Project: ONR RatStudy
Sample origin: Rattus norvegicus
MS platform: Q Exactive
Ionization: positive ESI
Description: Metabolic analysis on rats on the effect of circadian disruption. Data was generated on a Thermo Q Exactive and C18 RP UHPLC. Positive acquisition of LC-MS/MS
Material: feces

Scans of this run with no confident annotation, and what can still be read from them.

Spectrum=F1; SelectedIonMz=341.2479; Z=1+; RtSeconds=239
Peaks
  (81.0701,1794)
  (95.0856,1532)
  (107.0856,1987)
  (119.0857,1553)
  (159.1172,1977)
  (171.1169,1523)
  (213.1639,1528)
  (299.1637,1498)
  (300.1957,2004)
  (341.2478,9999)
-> Composition C23H33O2+; not identified further. Class: Steroids and steroid derivatives. Estimated probability 1.00.
Peaks: 81.0701 = C6H9+; 95.0856 = C7H11+; 107.0856 = C8H11+; 119.0857 = C9H11+; 159.1172 = C12H15+; 171.1169 = C13H15+; 213.1639 = C16H21+; 341.2478 = precursor

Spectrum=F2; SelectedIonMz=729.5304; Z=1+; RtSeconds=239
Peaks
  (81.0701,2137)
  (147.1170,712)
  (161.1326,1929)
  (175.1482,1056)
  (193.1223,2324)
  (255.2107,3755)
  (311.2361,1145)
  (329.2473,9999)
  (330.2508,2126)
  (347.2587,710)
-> Best ion formula, uncertain: C44H73O8+. Class: Steroids and steroid derivatives. Estimated probability 0.67.
Peaks: 81.0701 = C6H9+; 147.1170 = C11H15+; 161.1326 = C12H17+; 175.1482 = C13H19+; 193.1223 = C12H17O2+; 255.2107 = C19H27+; 311.2361 = C22H31O+; 329.2473 = C22H33O2+; 347.2587 = C22H35O3+
Candidates for C22H36O4 [2M+H]+, with the chance of each: Dinordeoxycholic acid, CC(C(=O)O)C1CCC2C3CCC4CC(O)CCC4(C)C3CC(O)C12C 0.12; Bis-nor-chenodeoxycholic-acid, CC(C(=O)O)C1CCC2C3C(O)CC4CC(O)CCC4(C)C3CCC12C 0.09; something else 0.79

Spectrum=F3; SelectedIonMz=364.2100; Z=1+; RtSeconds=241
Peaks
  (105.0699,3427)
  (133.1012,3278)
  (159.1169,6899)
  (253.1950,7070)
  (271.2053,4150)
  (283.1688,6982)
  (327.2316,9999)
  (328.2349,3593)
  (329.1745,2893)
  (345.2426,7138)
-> Ion C20H30NO5+, likely [M+NH4]+ of C20H26O5; structure open. Estimated probability 0.93.
Peaks: 105.0699 = C8H9+; 159.1169 = C12H15+; 253.1950 = C19H25+; 271.2053 = C19H27O+ (CH3NO4 lost); 283.1688 = C19H23O2+ (CH7NO3 lost); 329.1745 = C20H25O4+ (H2O + NH3 lost)

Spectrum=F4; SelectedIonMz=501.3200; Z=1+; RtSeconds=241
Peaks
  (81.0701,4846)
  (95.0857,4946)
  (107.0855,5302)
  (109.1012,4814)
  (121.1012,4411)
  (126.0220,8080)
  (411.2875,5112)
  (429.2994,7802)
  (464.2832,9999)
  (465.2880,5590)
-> Best ion formula, uncertain: C30H45O6+. A better scan would help confirm this. Estimated probability 0.75.
Peaks: 81.0701 = C6H9+; 95.0857 = C7H11+; 107.0855 = C8H11+; 109.1012 = C8H13+; 411.2875 = C27H39O3+ (C3H6O3 lost); 429.2994 = C27H41O4+ (C3H4O2 lost)

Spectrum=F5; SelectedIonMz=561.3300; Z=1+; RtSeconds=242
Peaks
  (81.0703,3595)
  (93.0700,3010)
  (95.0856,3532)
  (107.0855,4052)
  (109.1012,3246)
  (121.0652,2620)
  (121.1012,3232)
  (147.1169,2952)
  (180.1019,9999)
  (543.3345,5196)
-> Small ions: 147.1169 C11H15+, 121.0652 C8H9O+, 109.1012 C8H13+, 107.0855 C8H11+, 95.0856 C7H11+, 93.0700 C7H9+, 81.0703 C6H9+.

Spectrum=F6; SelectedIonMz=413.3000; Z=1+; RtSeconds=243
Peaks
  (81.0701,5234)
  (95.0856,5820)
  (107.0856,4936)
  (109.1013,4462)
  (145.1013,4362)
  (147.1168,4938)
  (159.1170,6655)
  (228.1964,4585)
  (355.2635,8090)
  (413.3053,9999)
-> Small ions: 159.1170 C12H15+, 147.1168 C11H15+, 145.1013 C11H13+, 109.1013 C8H13+, 107.0856 C8H11+, 95.0856 C7H11+, 81.0701 C6H9+. Tentative formulas, best first: C25H42NaO3+ 0.14.

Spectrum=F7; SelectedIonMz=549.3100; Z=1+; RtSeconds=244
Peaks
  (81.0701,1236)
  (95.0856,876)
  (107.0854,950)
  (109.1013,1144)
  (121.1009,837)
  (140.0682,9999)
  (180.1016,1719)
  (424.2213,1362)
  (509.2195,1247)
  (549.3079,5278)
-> Small ions: 109.1013 C8H13+, 107.0854 C8H11+, 95.0856 C7H11+, 81.0701 C6H9+.

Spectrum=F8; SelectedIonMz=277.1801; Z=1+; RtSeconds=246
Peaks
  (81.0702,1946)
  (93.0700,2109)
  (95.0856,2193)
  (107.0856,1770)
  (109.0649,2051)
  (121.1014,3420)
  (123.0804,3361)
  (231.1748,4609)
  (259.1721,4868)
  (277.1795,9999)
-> Composition C17H25O3+; not identified further. Estimated probability 0.99.
Peaks: 81.0702 = C6H9+; 93.0700 = C7H9+; 95.0856 = C7H11+; 107.0856 = C8H11+; 109.0649 = C7H9O+; 123.0804 = C8H11O+; 231.1748 = C16H23O+ (CH2O2 lost); 277.1795 = precursor
Candidates for C17H24O3 [M+H]+, with the chance of each: 13-Keto-8(14)-Podocarpen-18-oic acid, CC1(C(=O)O)CCCC2(C)C3CCC(=O)C=C3CCC12 0.10; something else 0.90
